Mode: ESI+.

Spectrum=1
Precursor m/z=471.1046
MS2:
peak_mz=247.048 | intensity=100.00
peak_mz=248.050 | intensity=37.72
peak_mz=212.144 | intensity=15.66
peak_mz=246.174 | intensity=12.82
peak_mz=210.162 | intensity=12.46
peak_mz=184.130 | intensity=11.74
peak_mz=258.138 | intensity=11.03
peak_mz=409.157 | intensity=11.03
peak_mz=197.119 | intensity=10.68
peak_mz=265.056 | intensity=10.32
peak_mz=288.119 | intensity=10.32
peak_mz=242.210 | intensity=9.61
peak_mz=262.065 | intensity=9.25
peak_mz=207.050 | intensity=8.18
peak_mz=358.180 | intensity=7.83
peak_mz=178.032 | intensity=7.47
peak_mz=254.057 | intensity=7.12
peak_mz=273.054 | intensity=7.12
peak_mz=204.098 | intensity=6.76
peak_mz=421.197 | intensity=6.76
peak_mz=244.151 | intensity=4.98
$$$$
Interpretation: Ion formula C26H16N4NaO4+; adduct and structure open. A better scan would help confirm this. Estimated probability 0.93. Observed at 208 s.

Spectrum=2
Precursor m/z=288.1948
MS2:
peak_mz=270.183 | intensity=100.00 | ann=C18H24NO+ loss of H2O
peak_mz=288.194 | intensity=64.55 | ann=precursor
peak_mz=159.068 | intensity=41.72
peak_mz=286.174 | intensity=22.02
peak_mz=198.088 | intensity=17.92
peak_mz=160.069 | intensity=17.79
peak_mz=172.079 | intensity=17.79
peak_mz=184.078 | intensity=11.08
peak_mz=175.063 | intensity=9.71
peak_mz=271.185 | intensity=9.71
peak_mz=173.084 | intensity=9.58
peak_mz=186.087 | intensity=9.44
peak_mz=158.060 | intensity=9.17 | ann=C10H8NO+
peak_mz=171.065 | intensity=8.75
peak_mz=174.056 | intensity=6.29 | ann=C10H8NO2+
peak_mz=131.051 | intensity=5.06
peak_mz=132.038 | intensity=5.06
peak_mz=156.039 | intensity=4.93
peak_mz=187.100 | intensity=4.79
peak_mz=146.054 | intensity=4.51
peak_mz=228.131 | intensity=4.51
peak_mz=170.051 | intensity=4.38
peak_mz=177.046 | intensity=4.38
peak_mz=227.114 | intensity=4.38
peak_mz=161.071 | intensity=4.24
peak_mz=185.074 | intensity=4.24
peak_mz=147.062 | intensity=4.10
peak_mz=187.022 | intensity=3.97
$$$$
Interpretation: Best ion formula, uncertain: C18H26NO2+. A better scan would help confirm this. Estimated probability 0.85. Observed at 224 s.

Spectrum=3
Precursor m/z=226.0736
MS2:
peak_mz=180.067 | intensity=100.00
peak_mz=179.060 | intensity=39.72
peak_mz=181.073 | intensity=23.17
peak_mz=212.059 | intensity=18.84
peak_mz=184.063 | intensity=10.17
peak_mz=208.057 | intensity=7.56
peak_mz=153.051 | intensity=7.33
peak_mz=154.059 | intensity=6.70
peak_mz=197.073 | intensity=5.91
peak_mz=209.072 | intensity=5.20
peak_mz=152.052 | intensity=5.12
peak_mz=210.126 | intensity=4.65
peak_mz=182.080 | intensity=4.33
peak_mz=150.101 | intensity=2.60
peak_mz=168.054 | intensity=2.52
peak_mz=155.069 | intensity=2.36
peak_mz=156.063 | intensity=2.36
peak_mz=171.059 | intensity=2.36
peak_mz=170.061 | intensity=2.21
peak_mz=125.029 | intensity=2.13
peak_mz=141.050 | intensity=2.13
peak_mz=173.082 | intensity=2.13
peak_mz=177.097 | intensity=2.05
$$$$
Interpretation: Likely calcium adduct ion: CaC6H18O6+. A better scan would help confirm this. Estimated probability 0.79. Observed at 228 s.

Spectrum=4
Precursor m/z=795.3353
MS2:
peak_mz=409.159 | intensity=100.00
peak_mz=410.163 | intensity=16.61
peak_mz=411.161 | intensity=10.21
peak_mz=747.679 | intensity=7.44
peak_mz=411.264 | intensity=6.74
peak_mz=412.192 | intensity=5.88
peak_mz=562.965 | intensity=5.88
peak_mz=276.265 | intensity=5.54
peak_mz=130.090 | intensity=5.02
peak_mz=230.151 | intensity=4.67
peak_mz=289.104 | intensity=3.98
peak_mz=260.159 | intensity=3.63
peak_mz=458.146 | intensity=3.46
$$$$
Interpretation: Best ion formula, uncertain: C44H52NaO12+. This ion alone may not settle the call. Estimated probability 0.65. Observed at 243 s.

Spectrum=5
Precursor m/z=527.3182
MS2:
peak_mz=270.183 | intensity=100.00
peak_mz=272.202 | intensity=42.55
peak_mz=271.187 | intensity=26.86
peak_mz=357.192 | intensity=22.34 | ann=C18H29O7+
peak_mz=211.135 | intensity=17.55
peak_mz=527.319 | intensity=14.10 | ann=precursor
peak_mz=184.078 | intensity=11.44
peak_mz=227.941 | intensity=10.11
peak_mz=381.265 | intensity=9.84 | ann=C22H37O5+
peak_mz=221.027 | intensity=9.31
peak_mz=358.191 | intensity=9.31
peak_mz=268.167 | intensity=8.78
peak_mz=272.085 | intensity=7.71
peak_mz=304.077 | intensity=7.45
peak_mz=219.079 | intensity=6.92
peak_mz=325.104 | intensity=6.92
peak_mz=239.094 | intensity=6.65
peak_mz=259.176 | intensity=6.65
peak_mz=244.137 | intensity=6.38
peak_mz=399.262 | intensity=6.38 | ann=C18H39O9+
peak_mz=249.183 | intensity=6.12
peak_mz=247.054 | intensity=5.85
peak_mz=256.297 | intensity=5.85
peak_mz=188.052 | intensity=5.32
peak_mz=260.179 | intensity=5.05
peak_mz=270.074 | intensity=4.52
$$$$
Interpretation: Tentatively Rha-C10-C10, CCCCCCCC(CC(=O)O)OC(=O)CC(CCCCCCC)OC1OC(C)C(O)C(O)C1O or a related isomer (C26H48O9, [M+Na]+). A better scan would help confirm this. Estimated probability 0.55. Observed at 254 s.
Chance of each structure for C26H48O9 [M+Na]+: Rha-C10-C10, CCCCCCCC(CC(=O)O)OC(=O)CC(CCCCCCC)OC1OC(C)C(O)C(O)C1O (55%) | other (45%)

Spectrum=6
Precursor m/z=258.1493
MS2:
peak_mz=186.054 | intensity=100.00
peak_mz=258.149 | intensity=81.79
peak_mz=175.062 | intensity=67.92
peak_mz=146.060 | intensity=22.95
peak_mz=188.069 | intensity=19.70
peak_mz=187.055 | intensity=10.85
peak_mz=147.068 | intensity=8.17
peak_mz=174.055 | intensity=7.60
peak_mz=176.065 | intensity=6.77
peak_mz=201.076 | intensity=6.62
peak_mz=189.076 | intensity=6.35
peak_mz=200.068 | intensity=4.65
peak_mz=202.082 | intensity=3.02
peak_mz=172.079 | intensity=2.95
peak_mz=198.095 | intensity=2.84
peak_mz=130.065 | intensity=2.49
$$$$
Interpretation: Likely calcium adduct ion: CaC13H25NNa+. Estimated probability 0.64. Observed at 257 s.

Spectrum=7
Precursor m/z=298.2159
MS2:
peak_mz=298.217 | intensity=100.00 | ann=precursor
peak_mz=159.066 | intensity=29.69
peak_mz=172.074 | intensity=26.34 | ann=C11H10NO+
peak_mz=160.071 | intensity=10.96
peak_mz=173.078 | intensity=9.34
peak_mz=198.091 | intensity=6.83 | ann=C13H12NO+
peak_mz=296.201 | intensity=5.65
peak_mz=146.061 | intensity=3.61 | ann=C9H8NO+
peak_mz=158.058 | intensity=3.61 | ann=C10H8NO+
peak_mz=185.079 | intensity=3.14
peak_mz=210.087 | intensity=3.10
peak_mz=184.074 | intensity=2.79 | ann=C12H10NO+
peak_mz=200.105 | intensity=2.63 | ann=C13H14NO+ loss of C7H14
peak_mz=186.086 | intensity=2.47
peak_mz=199.098 | intensity=2.47
peak_mz=145.047 | intensity=2.12
peak_mz=225.113 | intensity=1.57
peak_mz=254.158 | intensity=1.45
peak_mz=104.047 | intensity=1.34
peak_mz=171.061 | intensity=1.26
peak_mz=197.081 | intensity=1.26
peak_mz=176.068 | intensity=1.22
peak_mz=213.115 | intensity=1.22
peak_mz=242.164 | intensity=1.22
peak_mz=282.177 | intensity=1.22
peak_mz=187.092 | intensity=1.18
peak_mz=228.148 | intensity=1.18
peak_mz=196.073 | intensity=1.14
$$$$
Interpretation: Tentatively CCCCCCCCC=CCc1cc(=O)c2ccccc2[nH]1 or a related isomer (C20H27NO, [M+H]+). Likely class: Quinolines and derivatives. Estimated probability 0.65. Observed at 266 s.
Chance of each structure for C20H27NO [M+H]+: CCCCCCCCC=CCc1cc(=O)c2ccccc2[nH]1 (25%) | 2-[(E)-dec-1-enyl]-1-methylquinolin-4-one, CCCCCCCCC=Cc1cc(=O)c2ccccc2n1C (6%) | 2-octyl-1-prop-1-enylquinolin-4-one, CC=Cn1c(CCCCCCCC)cc(=O)c2ccccc21 (4%) | other (65%)

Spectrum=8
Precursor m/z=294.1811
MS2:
peak_mz=159.066 | intensity=100.00
peak_mz=210.087 | intensity=48.10 | ann=C12H13NNaO+ loss of C6H12
peak_mz=185.082 | intensity=32.91
peak_mz=172.070 | intensity=25.32
peak_mz=198.089 | intensity=22.79
peak_mz=104.054 | intensity=20.25
peak_mz=186.090 | intensity=20.25
peak_mz=212.106 | intensity=17.09
peak_mz=171.084 | intensity=16.46
peak_mz=184.070 | intensity=15.19
peak_mz=196.082 | intensity=15.19
peak_mz=183.059 | intensity=14.56
peak_mz=189.041 | intensity=14.56
peak_mz=224.108 | intensity=13.93
peak_mz=158.060 | intensity=12.66 | ann=C10H8NO+
$$$$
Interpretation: Tentatively 2-Nonylquinolin-4(1h)-One, CCCCCCCCCc1cc(=O)c2ccccc2[nH]1 or a related isomer (C18H25NO, [M+Na]+). A better scan would help confirm this. Estimated probability 0.50. Observed at 269 s.
Chance of each structure for C18H25NO [M+Na]+: 2-Nonylquinolin-4(1h)-One, CCCCCCCCCc1cc(=O)c2ccccc2[nH]1 (32%) | other (68%)

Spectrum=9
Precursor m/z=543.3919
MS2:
peak_mz=272.201 | intensity=100.00 | ann=C18H26NO+
peak_mz=273.204 | intensity=32.52
peak_mz=270.186 | intensity=25.07 | ann=C18H24NO+
peak_mz=271.188 | intensity=15.70
peak_mz=288.199 | intensity=10.52
peak_mz=485.546 | intensity=8.25
peak_mz=488.726 | intensity=5.83
peak_mz=162.052 | intensity=4.21
peak_mz=172.078 | intensity=4.21
peak_mz=184.078 | intensity=4.05
peak_mz=279.145 | intensity=4.05
peak_mz=274.182 | intensity=3.72
peak_mz=490.136 | intensity=3.40
peak_mz=289.083 | intensity=3.07
$$$$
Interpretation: Best ion formula, uncertain: C36H51N2O2+. Estimated probability 0.82. Observed at 271 s.

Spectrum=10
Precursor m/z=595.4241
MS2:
peak_mz=298.216 | intensity=100.00 | ann=C20H28NO+
peak_mz=299.219 | intensity=27.25
peak_mz=296.198 | intensity=14.43 | ann=C20H26NO+
peak_mz=314.212 | intensity=11.41 | ann=C20H28NO2+
peak_mz=172.076 | intensity=6.37 | ann=C11H10NO+
peak_mz=284.205 | intensity=4.25
peak_mz=159.068 | intensity=3.54
peak_mz=298.068 | intensity=3.54
peak_mz=310.175 | intensity=3.36
peak_mz=285.216 | intensity=3.01
peak_mz=395.173 | intensity=2.66
peak_mz=185.083 | intensity=2.57
peak_mz=435.072 | intensity=2.57
peak_mz=300.219 | intensity=2.39
peak_mz=221.065 | intensity=2.21
peak_mz=297.236 | intensity=2.21
peak_mz=349.094 | intensity=2.12
peak_mz=240.022 | intensity=2.04
peak_mz=308.160 | intensity=2.04
peak_mz=376.146 | intensity=2.04
$$$$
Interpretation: Best ion formula, uncertain: C40H55N2O2+. Likely class: Quinolines and derivatives. Estimated probability 0.81. Observed at 283 s.

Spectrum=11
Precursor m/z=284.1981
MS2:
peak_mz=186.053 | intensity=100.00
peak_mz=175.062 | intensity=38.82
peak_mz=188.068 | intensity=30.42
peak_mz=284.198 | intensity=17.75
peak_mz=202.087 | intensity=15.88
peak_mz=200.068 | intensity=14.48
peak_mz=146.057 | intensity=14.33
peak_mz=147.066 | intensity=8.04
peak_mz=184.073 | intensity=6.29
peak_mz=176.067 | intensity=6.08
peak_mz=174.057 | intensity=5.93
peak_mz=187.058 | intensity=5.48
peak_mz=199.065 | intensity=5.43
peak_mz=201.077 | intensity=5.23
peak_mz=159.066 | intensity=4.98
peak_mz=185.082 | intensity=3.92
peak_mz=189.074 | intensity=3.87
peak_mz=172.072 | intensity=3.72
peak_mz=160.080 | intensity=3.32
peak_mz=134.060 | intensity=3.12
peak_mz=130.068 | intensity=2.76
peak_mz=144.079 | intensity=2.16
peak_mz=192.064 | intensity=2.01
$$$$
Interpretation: Likely calcium adduct ion: CaC13H30N3O+. Estimated probability 0.91. Observed at 287 s.

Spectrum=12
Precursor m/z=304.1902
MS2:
peak_mz=302.209 | intensity=100.00
peak_mz=175.062 | intensity=99.07
peak_mz=304.191 | intensity=65.62 | ann=precursor
peak_mz=159.068 | intensity=40.04
peak_mz=202.083 | intensity=33.18 | ann=C12H12NO2+
peak_mz=188.072 | intensity=31.52 | ann=C11H10NO2+
peak_mz=301.223 | intensity=21.09
peak_mz=176.060 | intensity=15.64
peak_mz=172.071 | intensity=12.79
peak_mz=189.073 | intensity=11.38
peak_mz=147.068 | intensity=8.77
peak_mz=154.062 | intensity=8.77
peak_mz=244.127 | intensity=8.77
peak_mz=256.134 | intensity=8.29 | ann=C16H18NO2+ loss of C2H8O
peak_mz=201.103 | intensity=7.82
peak_mz=200.067 | intensity=7.58
peak_mz=144.079 | intensity=7.35 | ann=C10H10N+
peak_mz=146.059 | intensity=7.35 | ann=C9H8NO+
peak_mz=160.070 | intensity=7.35
peak_mz=158.052 | intensity=7.11
peak_mz=216.113 | intensity=7.11
peak_mz=173.082 | intensity=6.87
peak_mz=174.048 | intensity=6.40
peak_mz=257.155 | intensity=6.40 | ann=C17H21O2+ loss of CH5NO
peak_mz=286.185 | intensity=6.40
peak_mz=169.089 | intensity=6.16
peak_mz=191.053 | intensity=6.16
peak_mz=230.115 | intensity=6.16 | ann=C14H16NO2+ loss of C4H10O
$$$$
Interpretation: Best ion formula, uncertain: C18H26NO3+. Estimated probability 0.88. Observed at 287 s.

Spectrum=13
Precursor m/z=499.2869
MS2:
peak_mz=499.288 | intensity=100.00 | ann=precursor
peak_mz=353.228 | intensity=82.57 | ann=C18H34NaO5+
peak_mz=329.154 | intensity=40.31 | ann=C14H26NaO7+
peak_mz=357.187 | intensity=30.32
peak_mz=183.098 | intensity=27.20 | ann=C8H16NaO3+
peak_mz=211.135 | intensity=22.71
peak_mz=354.223 | intensity=15.86
peak_mz=184.096 | intensity=11.16
peak_mz=212.134 | intensity=8.81
peak_mz=187.051 | intensity=8.22
peak_mz=169.048 | intensity=7.04
peak_mz=201.103 | intensity=6.26
peak_mz=383.150 | intensity=6.26
peak_mz=411.209 | intensity=5.48
peak_mz=295.984 | intensity=5.28
peak_mz=330.152 | intensity=4.70
peak_mz=212.060 | intensity=4.50
peak_mz=214.079 | intensity=4.50
peak_mz=355.232 | intensity=4.11
peak_mz=353.722 | intensity=3.72
peak_mz=379.130 | intensity=3.72
$$$$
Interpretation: Tentatively CCCCCCCC(CC(=O)O)OC(=O)CC(CCCCC)OC1OC(C)C(O)C(O)C1O or a related isomer (C24H44O9, [M+Na]+). Likely class: Fatty Acyls. Estimated probability 0.52. Observed at 287 s.
Chance of each structure for C24H44O9 [M+Na]+: CCCCCCCC(CC(=O)O)OC(=O)CC(CCCCC)OC1OC(C)C(O)C(O)C1O (14%) | CCCCCCCC(CC(=O)OC(CCCCC)CC(=O)O)OC1OC(C)C(O)C(O)C1O (in silico) (5%) | other (81%)

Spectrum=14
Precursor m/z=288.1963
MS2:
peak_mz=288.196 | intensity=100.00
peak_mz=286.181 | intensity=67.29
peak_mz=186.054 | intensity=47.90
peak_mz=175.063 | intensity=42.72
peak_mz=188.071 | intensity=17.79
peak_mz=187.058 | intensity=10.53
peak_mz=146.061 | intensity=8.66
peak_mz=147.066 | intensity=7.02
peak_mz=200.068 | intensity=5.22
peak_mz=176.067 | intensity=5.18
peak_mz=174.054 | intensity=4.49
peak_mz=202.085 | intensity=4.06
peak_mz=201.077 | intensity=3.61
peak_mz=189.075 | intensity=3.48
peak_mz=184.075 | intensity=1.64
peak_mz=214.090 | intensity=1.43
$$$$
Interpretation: Ion formula C18H26NO2+; adduct and structure open. Observed at 291 s.

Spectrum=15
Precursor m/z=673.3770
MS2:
peak_mz=673.378 | intensity=100.00 | ann=precursor
peak_mz=381.259 | intensity=84.33
peak_mz=315.106 | intensity=49.49
peak_mz=527.319 | intensity=25.22
peak_mz=503.245 | intensity=23.84
peak_mz=382.263 | intensity=14.89
peak_mz=211.128 | intensity=13.39 | ann=C10H20NaO3+
peak_mz=333.115 | intensity=9.72
peak_mz=316.107 | intensity=8.11
peak_mz=357.185 | intensity=5.82
peak_mz=504.248 | intensity=5.17
peak_mz=528.314 | intensity=2.45
peak_mz=129.059 | intensity=2.10
peak_mz=229.136 | intensity=2.10
$$$$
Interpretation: Tentatively Rha-Rha-C10-C10, CCCCCCCC(CC(=O)O)OC(=O)CC(CCCCCCC)OC1OC(C)C(O)C(O)C1OC1OC(C)C(O)C(O)C1O or a related isomer (C32H58O13, [M+Na]+). Likely class: Fatty Acyls. Estimated probability 0.66. Observed at 295 s.
Chance of each structure for C32H58O13 [M+Na]+: Rha-Rha-C10-C10, CCCCCCCC(CC(=O)O)OC(=O)CC(CCCCCCC)OC1OC(C)C(O)C(O)C1OC1OC(C)C(O)C(O)C1O (66%) | CCCCCCCC(CC(=O)O)OC(=O)CC(CCCCCCC)OC1OC(C)C(O)C(OC2OC(C)C(O)C(O)C2O)C1O (6%) | CCCCCCCC(CC(=O)O)OC(=O)CC(CCCCCCC)OC1(OC2OC(C)C(O)C(O)C2O)COC(C)C(O)C1O (5%) | CCCCCC(C)C(CC(=O)O)OC(=O)CC(OC1OC(C)C(O)C(O)C1OC1OC(C)C(O)C(O)C1O)C(C)CCCCC (4%) | other (19%)

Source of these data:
Organism or sample type: Pseudomonas aeruginosa
Instrument: microTOF LC
Study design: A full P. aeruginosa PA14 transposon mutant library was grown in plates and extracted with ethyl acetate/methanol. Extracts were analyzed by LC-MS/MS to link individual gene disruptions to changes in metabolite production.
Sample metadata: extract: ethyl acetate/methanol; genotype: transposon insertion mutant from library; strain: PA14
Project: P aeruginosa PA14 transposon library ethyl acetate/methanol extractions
